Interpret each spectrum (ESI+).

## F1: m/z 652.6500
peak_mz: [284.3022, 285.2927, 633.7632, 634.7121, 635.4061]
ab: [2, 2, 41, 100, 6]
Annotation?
Ion formula probably C42H84NO3+. What was isolated is the M+2 isotope of that ion. RT 58.7 min.

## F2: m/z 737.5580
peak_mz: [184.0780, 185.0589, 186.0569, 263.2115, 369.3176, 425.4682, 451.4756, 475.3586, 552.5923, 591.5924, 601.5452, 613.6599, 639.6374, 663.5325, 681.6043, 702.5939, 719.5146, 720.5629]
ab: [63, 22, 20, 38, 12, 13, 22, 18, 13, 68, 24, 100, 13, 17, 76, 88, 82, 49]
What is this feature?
Ion formula probably C42H78N2O6P+. This scan alone may not settle the call. RT 58.7 min.

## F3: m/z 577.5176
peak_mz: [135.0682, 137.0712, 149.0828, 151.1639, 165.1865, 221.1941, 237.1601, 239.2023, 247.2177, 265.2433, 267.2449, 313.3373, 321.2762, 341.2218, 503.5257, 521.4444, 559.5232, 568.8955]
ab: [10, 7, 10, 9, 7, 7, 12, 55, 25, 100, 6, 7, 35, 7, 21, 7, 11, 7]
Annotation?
The ion is C37H69O4+. This scan alone may not settle the call. RT 58.8 min.

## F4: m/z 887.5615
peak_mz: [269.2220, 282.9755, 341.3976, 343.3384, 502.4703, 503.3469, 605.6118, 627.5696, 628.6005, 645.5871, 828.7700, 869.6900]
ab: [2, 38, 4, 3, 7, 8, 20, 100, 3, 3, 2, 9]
ion: [null, null, null, null, null, "C27H52O6P+", null, "C42H75O3+", null, null, null, null]
Annotation?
Likely formula C47H83O13P ([M+H]+, ion C47H84O13P+). This scan alone may not settle the call. RT 59.1 min.

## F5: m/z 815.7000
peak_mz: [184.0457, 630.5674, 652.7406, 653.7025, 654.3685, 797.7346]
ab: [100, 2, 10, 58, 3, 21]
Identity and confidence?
Ion formula probably C47H96N2O6P+. This scan alone may not settle the call. Much of the strong signal is not assigned to this ion. RT 59.1 min.

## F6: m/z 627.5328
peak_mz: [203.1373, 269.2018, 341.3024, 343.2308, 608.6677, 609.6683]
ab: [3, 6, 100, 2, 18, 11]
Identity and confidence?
Ion formula probably C41H71O4+. This scan alone may not settle the call. RT 59.2 min.

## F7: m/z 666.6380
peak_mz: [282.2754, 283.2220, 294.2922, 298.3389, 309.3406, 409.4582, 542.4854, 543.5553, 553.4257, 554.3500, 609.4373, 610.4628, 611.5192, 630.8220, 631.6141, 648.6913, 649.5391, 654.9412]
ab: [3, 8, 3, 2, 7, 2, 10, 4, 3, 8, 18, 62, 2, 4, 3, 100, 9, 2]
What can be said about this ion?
Ion formula probably C42H84NO4+. Much of the strong signal is not assigned to this ion. RT 59.3 min.

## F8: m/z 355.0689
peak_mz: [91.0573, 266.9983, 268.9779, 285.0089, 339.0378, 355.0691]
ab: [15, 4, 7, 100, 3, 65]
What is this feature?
Likely siloxane background ion. RT 59.3 min.

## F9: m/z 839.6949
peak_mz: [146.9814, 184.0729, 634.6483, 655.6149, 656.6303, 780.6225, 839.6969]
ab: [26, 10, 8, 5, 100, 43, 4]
ion: ["C2H5NaO4P+", null, "C42H84NO2+", null, null, "C44H88NNaO6P+ loss of C3H9N", "C47H97N2NaO6P+ (precursor)"]
Best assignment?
Likely formula C47H97N2O6P ([M+Na]+, ion C47H97N2NaO6P+). Likely class: Sphingolipids. RT 59.4 min.

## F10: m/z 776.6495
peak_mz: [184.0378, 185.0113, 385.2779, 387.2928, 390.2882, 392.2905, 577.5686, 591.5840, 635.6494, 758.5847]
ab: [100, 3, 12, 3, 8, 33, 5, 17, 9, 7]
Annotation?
Ion formula probably C44H91NO7P+. This scan alone may not settle the call. RT 59.4 min.

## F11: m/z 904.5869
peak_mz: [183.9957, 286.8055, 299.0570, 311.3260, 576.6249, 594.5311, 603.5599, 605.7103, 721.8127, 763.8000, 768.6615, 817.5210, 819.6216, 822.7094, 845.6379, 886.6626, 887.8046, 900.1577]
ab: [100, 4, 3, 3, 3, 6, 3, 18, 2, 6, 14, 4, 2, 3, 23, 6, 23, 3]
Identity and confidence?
Ion formula probably C47H87NO13P+. This scan alone may not settle the call. RT 59.5 min.

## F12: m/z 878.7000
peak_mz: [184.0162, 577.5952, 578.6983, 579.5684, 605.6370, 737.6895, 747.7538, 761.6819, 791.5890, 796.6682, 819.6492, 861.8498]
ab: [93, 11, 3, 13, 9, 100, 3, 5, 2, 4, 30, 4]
ion: ["C7H7NO3P+", null, null, "C38H75O3+", null, "C47H94O3P+", null, null, null, null, "C49H90NO6P+•", null]
What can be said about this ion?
Ion formula probably C52H97NO7P+. This scan alone may not settle the call. RT 59.5 min.

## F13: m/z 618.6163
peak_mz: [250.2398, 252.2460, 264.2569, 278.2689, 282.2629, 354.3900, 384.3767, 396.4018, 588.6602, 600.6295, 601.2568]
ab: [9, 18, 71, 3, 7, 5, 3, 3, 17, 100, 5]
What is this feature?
The ion is C41H80NO2+. This scan alone may not settle the call. Much of the strong signal is not assigned to this ion. RT 59.5 min.

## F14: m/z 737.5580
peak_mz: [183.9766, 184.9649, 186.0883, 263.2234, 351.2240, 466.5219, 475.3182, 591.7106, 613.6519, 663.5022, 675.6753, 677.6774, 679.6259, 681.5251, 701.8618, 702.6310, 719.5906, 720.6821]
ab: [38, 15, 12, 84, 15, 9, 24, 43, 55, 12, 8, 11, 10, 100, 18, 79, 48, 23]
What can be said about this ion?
Ion formula probably C42H78N2O6P+. This scan alone may not settle the call. RT 59.7 min.

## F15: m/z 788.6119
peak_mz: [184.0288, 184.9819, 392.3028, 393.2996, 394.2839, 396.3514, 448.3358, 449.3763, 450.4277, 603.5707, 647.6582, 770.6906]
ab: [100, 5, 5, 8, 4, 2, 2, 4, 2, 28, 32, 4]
ion: ["C8H9O3P+•", null, null, "C24H41O4+", null, null, null, null, null, "C40H75O3+", null, null]
Annotation?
Ion formula probably C44H87NO8P+. This scan alone may not settle the call. RT 59.8 min.

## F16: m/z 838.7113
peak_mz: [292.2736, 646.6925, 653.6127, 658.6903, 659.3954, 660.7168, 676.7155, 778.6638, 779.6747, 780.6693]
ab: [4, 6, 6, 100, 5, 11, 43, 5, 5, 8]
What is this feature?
The ion is C50H96NO8+. This scan alone may not settle the call. RT 59.8 min.

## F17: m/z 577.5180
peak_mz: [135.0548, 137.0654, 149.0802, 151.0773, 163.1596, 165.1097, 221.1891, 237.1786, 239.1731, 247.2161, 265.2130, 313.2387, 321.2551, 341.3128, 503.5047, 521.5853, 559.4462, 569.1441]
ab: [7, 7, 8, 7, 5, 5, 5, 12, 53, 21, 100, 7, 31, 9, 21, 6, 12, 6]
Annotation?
Ion formula probably C37H69O4+. This scan alone may not settle the call. Much of the strong signal is not assigned to this ion. RT 59.8 min.

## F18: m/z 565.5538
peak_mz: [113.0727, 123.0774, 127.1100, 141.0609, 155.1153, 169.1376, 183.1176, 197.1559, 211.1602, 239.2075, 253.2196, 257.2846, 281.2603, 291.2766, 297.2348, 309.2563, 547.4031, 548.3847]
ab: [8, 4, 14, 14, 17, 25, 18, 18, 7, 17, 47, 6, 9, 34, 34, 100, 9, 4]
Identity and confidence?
The ion is C37H73O3+. Another ion of the same compound would help confirm this. Much of the strong signal is not assigned to this ion. RT 60.0 min.

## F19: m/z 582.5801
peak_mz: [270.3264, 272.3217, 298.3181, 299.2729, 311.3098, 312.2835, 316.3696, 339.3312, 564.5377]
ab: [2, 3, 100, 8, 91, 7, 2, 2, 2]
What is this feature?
The ion is C37H76NO3+. This scan alone may not settle the call. RT 60.0 min.

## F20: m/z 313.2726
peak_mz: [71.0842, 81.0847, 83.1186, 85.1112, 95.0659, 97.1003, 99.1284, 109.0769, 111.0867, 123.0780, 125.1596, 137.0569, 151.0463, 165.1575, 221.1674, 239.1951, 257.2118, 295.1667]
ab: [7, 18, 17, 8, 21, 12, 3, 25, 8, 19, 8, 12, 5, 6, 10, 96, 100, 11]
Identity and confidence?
Ion formula probably C19H37O3+. Much of the strong signal is not assigned to this ion. RT 60.1 min.

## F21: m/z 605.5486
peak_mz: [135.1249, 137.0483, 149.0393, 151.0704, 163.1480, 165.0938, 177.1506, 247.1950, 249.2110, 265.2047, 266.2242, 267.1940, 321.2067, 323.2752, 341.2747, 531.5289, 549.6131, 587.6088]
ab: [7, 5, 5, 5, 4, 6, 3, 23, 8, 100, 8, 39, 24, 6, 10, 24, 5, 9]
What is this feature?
The ion is C39H73O4+. This scan alone may not settle the call. RT 60.2 min.

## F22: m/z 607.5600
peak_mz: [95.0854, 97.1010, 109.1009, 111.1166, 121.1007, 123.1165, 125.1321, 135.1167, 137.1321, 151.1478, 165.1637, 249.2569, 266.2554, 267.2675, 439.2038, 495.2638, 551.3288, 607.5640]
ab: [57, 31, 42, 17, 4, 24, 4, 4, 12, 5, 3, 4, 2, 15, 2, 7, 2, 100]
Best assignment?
Small ions: 165.1637 C12H21+, 151.1478 C11H19+, 137.1321 C10H17+, 135.1167 C10H15+, 125.1321 C9H17+, 123.1165 C9H15+, 121.1007 C9H13+, 111.1166 C8H15+, 109.1009 C8H13+, 97.1010 C7H13+, 95.0854 C7H11+. Formula: undetermined. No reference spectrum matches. RT 60.2 min.

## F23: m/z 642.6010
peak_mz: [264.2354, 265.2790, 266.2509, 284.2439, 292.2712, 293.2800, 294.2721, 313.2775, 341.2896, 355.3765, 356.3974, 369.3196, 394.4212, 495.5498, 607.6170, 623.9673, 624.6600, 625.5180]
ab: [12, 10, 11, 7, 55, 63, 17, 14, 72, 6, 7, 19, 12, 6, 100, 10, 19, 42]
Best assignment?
Ion formula probably C39H80NO5+. RT 60.2 min.

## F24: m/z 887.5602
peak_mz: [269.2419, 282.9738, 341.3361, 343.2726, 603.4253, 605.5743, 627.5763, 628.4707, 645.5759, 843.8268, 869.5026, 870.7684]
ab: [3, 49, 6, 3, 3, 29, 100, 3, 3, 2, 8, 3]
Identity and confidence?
Ion formula probably C47H84O13P+. This scan alone may not settle the call. RT 60.3 min.

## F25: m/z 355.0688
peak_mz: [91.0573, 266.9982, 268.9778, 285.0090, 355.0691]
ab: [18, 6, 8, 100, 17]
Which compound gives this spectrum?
Likely siloxane background ion. RT 60.3 min.

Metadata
Organism or sample type: Homo sapiens
Acquired on: LTQ Orbitrap Velos
Preparation in this study: Lipids extracted from infected cells; LC-MS on LTQ Orbitrap Velos in positive ionization mode.
Study design: Lipidomics of human 2B4 cells mock-infected or infected with icSARS-CoV or the icSARS-CoV delta ORF6 mutant at MOI 5. Cells were harvested over a time course from 0 to 72 h post-infection, with replicates per group.
Treatment: mock infection
Strain: 2B4
Method: lipidomics, positive ionization, LTQ Orbitrap Velos
Time: 48 h post-infection
Dose: MOI 5
Material: cells
Dataset: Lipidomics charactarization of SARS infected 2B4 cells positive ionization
